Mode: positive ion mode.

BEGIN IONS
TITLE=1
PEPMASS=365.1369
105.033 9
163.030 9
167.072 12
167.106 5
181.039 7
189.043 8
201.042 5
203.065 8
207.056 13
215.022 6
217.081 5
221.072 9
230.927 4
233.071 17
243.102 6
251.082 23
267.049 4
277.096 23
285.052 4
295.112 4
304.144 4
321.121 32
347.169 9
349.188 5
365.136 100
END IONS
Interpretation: The ion is C20H22NaO5+. Another ion of the same compound would help confirm this. Retention time: 124 s.

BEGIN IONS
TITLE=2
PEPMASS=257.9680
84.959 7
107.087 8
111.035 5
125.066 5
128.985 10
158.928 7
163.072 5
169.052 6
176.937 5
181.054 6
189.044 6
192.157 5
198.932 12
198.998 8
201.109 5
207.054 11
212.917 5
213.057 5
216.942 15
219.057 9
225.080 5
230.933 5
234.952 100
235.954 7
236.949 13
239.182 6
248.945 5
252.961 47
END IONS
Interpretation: Reads as inorganic or metal-containing ion. Retention time: 141 s.

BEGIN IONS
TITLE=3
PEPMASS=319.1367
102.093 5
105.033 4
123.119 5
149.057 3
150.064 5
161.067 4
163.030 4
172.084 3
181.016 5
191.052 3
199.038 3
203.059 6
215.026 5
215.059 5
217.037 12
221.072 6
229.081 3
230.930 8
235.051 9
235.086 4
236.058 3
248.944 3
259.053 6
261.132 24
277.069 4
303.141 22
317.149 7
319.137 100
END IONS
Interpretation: Best ion formula, uncertain: C12H24NaO8+. This scan alone may not settle the call. Retention time: 129 s.

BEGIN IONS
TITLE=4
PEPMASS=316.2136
81.070 6 C6H9+
84.081 7 C5H10N+
95.051 3
95.086 5 C7H11+
101.026 2
102.091 70 C5H12NO+
103.096 5
105.034 40 C7H5O+
106.037 7
115.040 8 C5H7O3+
123.117 30 C9H15+
124.121 2
128.107 10 C7H14NO+
149.061 100 C9H9O2+
150.064 15
153.053 2
153.141 3
158.927 2
167.070 2
178.061 2
182.057 6
183.065 2
184.169 2
194.061 3
197.079 2
231.060 2
314.173 2
316.212 12 C16H30NO5+ (precursor)
END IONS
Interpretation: A weak lead: CAR 9:1;O, C16H29NO5, [M+H]+. This scan alone may not settle the call. Retention time: 142 s.

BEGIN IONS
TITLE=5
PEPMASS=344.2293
87.044 5 C4H7O2+
89.060 100 C4H9O2+
90.064 7
105.034 80 C7H5O+
123.042 5
125.057 7
133.087 97 C6H13O3+
149.058 7
153.057 7
163.075 39 C10H11O2+
177.113 32 C8H17O4+
185.052 5
199.068 15
201.047 6
201.087 5
217.033 5
217.071 17
225.047 5
228.056 5
240.054 6
243.055 27
257.068 6
261.064 31
262.069 11
266.035 6
301.070 6
327.139 6
327.203 16 C14H31O8+ (NH3 lost)
END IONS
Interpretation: [M+NH4]+ of C14H30O8, probably heptaethylene glycol, OCCOCCOCCOCCOCCOCCOCCO. Retention time: 153 s.
Candidates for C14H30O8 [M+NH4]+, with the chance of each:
  heptaethylene glycol, OCCOCCOCCOCCOCCOCCOCCO, p=73%
  other, p=27%

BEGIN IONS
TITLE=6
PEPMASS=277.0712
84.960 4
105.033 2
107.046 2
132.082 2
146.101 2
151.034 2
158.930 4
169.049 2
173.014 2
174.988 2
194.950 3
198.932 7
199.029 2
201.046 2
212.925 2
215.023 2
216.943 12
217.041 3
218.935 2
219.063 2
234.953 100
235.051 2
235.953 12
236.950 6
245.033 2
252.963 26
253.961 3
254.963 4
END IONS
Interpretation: Reads as inorganic or metal-containing ion. Retention time: 117 s.

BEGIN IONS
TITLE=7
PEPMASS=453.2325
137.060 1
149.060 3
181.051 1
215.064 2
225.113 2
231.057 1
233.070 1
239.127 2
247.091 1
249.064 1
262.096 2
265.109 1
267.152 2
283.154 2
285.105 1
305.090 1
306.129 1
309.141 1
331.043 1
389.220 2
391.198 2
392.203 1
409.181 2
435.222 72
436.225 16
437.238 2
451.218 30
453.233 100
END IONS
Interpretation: Precursor loses H2O to 435.222. Candidate ion formulas, none certain: C25H33N4O2S+, score 0.27. Retention time: 172 s.

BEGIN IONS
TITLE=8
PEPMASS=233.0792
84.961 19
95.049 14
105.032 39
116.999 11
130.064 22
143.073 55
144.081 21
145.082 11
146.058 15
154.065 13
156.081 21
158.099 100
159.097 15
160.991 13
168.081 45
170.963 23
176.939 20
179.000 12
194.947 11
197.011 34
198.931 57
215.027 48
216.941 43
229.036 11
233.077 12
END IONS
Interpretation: The ion is C11H14NaO4+. Another ion of the same compound would help confirm this. Much of the strong signal is not assigned to this ion. Retention time: 99 s.

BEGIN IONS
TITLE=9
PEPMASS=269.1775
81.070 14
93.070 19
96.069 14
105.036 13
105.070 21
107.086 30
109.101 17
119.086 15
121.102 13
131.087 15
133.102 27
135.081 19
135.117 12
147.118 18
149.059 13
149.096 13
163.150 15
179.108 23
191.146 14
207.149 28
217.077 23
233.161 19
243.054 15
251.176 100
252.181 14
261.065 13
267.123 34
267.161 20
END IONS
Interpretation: Low-mass fragments fit 163.150 C12H19+. Retention time: 158 s.

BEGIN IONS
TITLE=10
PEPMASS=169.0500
68.997 10 C3HO2+
79.055 2
81.033 4
84.960 41
96.019 3
97.012 2
98.976 2
102.970 6
108.020 2
109.028 2
110.983 3
111.008 100 C5H3O3+ (C3H6O lost)
112.011 4
120.980 2
123.045 2
124.016 4
124.076 5
126.031 29
127.035 3
141.055 40 C7H9O3+ (CO lost)
142.060 2
142.985 2
154.025 3
167.080 2
END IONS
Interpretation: Tentatively 2,6-Dimethoxyquinone, COC1=CC(=O)C=C(OC)C1=O (C8H8O4, [M+H]+). Retention time: 102 s.
Candidates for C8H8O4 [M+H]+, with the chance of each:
  2,6-Dimethoxyquinone, COC1=CC(=O)C=C(OC)C1=O, p=59%
  2,5-Dimethoxy-1,4-benzoquinone, COC1=CC(=O)C(OC)=CC1=O, p=14%
  4,5-dimethoxycyclohexa-3,5-diene-1,2-dione, COC1=CC(=O)C(=O)C=C1OC, p=5%
  3,5-dimethoxycyclohexa-3,5-diene-1,2-dione, COC1=CC(=O)C(=O)C(OC)=C1, p=4%
  other, p=18%

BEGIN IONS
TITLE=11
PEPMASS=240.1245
83.037 4
84.960 3
98.975 3
105.035 7 C7H5O+
105.068 4 C8H9+
107.089 3
111.031 5
117.071 3
124.099 3
126.056 100 C6H8NO2+
127.059 3
134.059 3
135.081 3
143.074 4
144.081 45 C10H10N+ (C2H8O4 lost)
145.085 5
157.015 4
163.074 2
173.045 2
177.140 3
189.040 3
191.028 3
197.015 3
207.137 3
215.062 5
221.169 5
233.068 5
240.124 29 C12H18NO4+ (precursor)
END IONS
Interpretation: Best ion formula, uncertain: C12H18NO4+. Retention time: 166 s.
Candidates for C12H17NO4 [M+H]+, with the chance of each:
  6-(4-hydroxy-2-methyl-6-oxo-1-pyridinyl)hexanoic acid, Cc1cc(O)cc(=O)n1CCCCCC(=O)O, p=20%
  other, p=80%

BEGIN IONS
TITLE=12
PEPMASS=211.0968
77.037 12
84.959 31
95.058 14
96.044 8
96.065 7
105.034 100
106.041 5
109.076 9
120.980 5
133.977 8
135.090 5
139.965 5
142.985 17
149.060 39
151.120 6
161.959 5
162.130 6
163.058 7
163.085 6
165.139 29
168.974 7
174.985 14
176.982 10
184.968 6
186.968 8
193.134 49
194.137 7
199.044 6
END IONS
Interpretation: Likely formula C11H14O4 ([M+H]+, ion C11H15O4+). Retention time: 100 s.

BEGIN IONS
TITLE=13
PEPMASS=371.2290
89.060 100 C4H9O2+
90.064 7
133.087 70 C6H13O3+
134.090 5
137.058 5 C8H9O2+
149.059 23 C9H9O2+
162.057 6
177.114 13 C8H17O4+
181.049 5 C9H9O4+
203.057 6 C8H11O6+
211.143 5
213.047 6
214.108 14
215.064 5
217.070 5
239.176 5
244.103 5
259.052 13
262.095 5
271.087 5
283.173 5 C12H27O7+ (C4H8O2 lost)
285.103 8
295.165 5
351.184 11
353.210 6
369.104 6
369.152 15
369.193 27
END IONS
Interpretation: Tentatively Octaethylene glycol, OCCOCCOCCOCCOCCOCCOCCOCCO (C16H34O9, [M+H]+). This scan alone may not settle the call. Retention time: 169 s.
Candidates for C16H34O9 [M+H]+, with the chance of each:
  Octaethylene glycol, OCCOCCOCCOCCOCCOCCOCCOCCO, p=64%
  other, p=36%

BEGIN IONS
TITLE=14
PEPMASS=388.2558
87.043 3
89.060 100 C4H9O2+
90.064 3
107.051 2
107.071 4
121.066 2
133.087 95 C6H13O3+
134.090 6
135.093 3
137.059 2
151.074 3
177.049 3
177.114 26 C8H17O4+
178.115 3
181.052 3
205.092 6
213.050 3
233.072 3
239.152 2
245.073 3
267.058 3
271.105 2
327.201 4 C14H31O8+ (C2H7NO lost)
336.914 3
371.229 11 C16H35O9+ (NH3 lost)
386.132 3
386.162 3
386.221 3
END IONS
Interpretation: [M+NH4]+ of C16H34O9, probably Octaethylene glycol, OCCOCCOCCOCCOCCOCCOCCOCCO. Likely class: Organooxygen compounds. Retention time: 168 s.
Candidates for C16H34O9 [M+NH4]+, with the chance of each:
  Octaethylene glycol, OCCOCCOCCOCCOCCOCCOCCOCCO, p=86%
  other, p=14%

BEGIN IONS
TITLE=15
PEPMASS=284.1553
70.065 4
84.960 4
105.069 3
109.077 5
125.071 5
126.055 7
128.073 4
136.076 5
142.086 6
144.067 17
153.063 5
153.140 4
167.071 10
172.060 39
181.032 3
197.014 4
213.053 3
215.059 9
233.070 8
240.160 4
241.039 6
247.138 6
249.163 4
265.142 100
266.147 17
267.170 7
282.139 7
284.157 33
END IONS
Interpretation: Best ion formula, uncertain: C13H24NaO5+. The selected precursor is its M+1 isotope peak. Retention time: 167 s.

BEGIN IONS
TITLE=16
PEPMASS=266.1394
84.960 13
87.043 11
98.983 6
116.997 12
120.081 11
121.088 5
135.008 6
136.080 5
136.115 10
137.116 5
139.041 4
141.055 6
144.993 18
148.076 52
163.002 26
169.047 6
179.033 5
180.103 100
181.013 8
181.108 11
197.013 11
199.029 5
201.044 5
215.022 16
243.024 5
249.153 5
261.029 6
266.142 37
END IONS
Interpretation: Precursor loses C6H10O4 to 120.081. Low-mass fragments fit 87.043 C4H7O2+. Candidate ion formulas, none certain: C14H20NO4+, score 0.21. Retention time: 107 s.

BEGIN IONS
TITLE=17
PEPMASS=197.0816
91.055 6 C7H7+
105.038 7
108.020 11
123.044 4
125.001 3
138.065 9
138.965 7
141.055 5 C7H9O3+ (C3H4O lost)
145.025 5
151.041 100 C8H7O3+ (C2H6O lost)
151.078 3
155.994 3
156.973 12
174.982 36
175.029 3
175.987 3
176.982 12
179.003 3
192.992 4
194.992 4
END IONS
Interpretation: Best ion formula, uncertain: C10H13O4+. Retention time: 132 s.
Candidates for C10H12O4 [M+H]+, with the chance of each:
  Ethyl vanillate, CCOC(=O)c1ccc(O)c(OC)c1, p=29%
  other, p=71%

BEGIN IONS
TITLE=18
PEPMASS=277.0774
92.049 36 C6H6N+
95.061 4 C5H7N2+
98.975 6
108.044 64 C6H6NO+
110.061 7 C6H8NO+
122.071 9 C6H8N3+
123.079 3
124.087 100 C6H10N3+
125.066 4
125.090 3
128.985 5
153.056 9
154.064 6 C11H8N+
156.013 51 C6H6NO2S+
161.013 4
169.051 4 C9H5N4+
185.081 7 C10H9N4+ (C2H4O2S lost)
186.034 11 C6H8N3O2S+ (C6H5N lost)
198.930 7
204.045 62
213.115 18 C12H13N4+ (O2S lost)
216.943 8
234.953 54
235.953 7
236.949 4
252.963 20
254.962 4
275.147 8
END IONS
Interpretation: Best ion formula, uncertain: C12H13N4O2S+. Retention time: 149 s.

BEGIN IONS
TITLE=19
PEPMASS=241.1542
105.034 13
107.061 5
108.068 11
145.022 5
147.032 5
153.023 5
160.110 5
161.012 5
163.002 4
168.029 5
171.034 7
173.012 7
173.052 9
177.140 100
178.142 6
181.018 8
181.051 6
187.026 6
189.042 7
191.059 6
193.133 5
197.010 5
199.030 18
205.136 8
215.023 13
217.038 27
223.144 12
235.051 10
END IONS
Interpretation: Precursor loses H2O to 223.144, CH2O2 + H2O to 177.140. Candidate ion formulas, none certain: C12H21N2O3+, score 0.53. Top candidate: [M+H]+ of C12H20N2O3. Under C12H21N2O3+: assigned ions: 223.144 C12H19N2O2+, 193.133 C11H17N2O+, 177.140 C11H17N2+, 160.110 C11H14N+, 107.061 C6H7N2+, 105.034 C7H5O+. Retention time: 118 s.

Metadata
Source: Homo sapiens
Instrument: impact
Method: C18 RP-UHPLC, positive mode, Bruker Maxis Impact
Material: Urine
Dataset: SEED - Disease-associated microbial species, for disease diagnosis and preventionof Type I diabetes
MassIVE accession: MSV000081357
